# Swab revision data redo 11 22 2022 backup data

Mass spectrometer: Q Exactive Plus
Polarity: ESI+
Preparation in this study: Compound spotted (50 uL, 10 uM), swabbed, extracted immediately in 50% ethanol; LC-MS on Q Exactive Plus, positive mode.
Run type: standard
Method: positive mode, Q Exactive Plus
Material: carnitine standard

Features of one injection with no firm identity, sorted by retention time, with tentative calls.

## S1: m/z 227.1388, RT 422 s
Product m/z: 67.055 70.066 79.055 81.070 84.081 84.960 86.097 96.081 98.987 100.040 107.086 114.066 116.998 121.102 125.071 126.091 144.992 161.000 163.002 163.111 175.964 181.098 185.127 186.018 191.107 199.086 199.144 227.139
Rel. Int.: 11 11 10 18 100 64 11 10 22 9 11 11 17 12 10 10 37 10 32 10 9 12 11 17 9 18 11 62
assignment: [C5H7+] [C4H8N+] [C6H7+] [C6H9+] [C5H10N+] - [C5H12N+] [C6H10N+] - [C4H6NO2+] [C8H11+] - - [C9H13+] [C6H9N2O+] [C7H12NO+] - - - - - [C9H13N2O2+ loss of C2H6O] - - - - [C10H19N2O2+ loss of CO] [C11H19N2O3+ (precursor)]
Annotation: Tentative composition C11H19N2O3+.

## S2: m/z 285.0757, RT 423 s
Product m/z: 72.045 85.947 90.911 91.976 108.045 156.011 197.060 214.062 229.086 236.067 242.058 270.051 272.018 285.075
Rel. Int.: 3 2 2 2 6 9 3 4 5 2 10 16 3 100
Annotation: Likely formula C16H12O5 ([M+H]+, ion C16H13O5+).

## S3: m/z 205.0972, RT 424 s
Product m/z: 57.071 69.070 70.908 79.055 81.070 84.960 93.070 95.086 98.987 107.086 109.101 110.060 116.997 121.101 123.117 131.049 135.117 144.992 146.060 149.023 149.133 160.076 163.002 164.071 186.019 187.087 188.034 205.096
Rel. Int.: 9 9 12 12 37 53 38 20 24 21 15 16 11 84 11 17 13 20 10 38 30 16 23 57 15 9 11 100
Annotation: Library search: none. Formula: undetermined. Neutral losses: H2O to 187.087, CH3NO to 160.076. Fragments with one fitting formula: 121.101 C9H13+, 110.060 C6H8NO+, 109.101 C8H13+, 107.086 C8H11+, 95.086 C7H11+, 93.070 C7H9+, 81.070 C6H9+, 79.055 C6H7+, 69.070 C5H9+, 57.071 C4H9+.
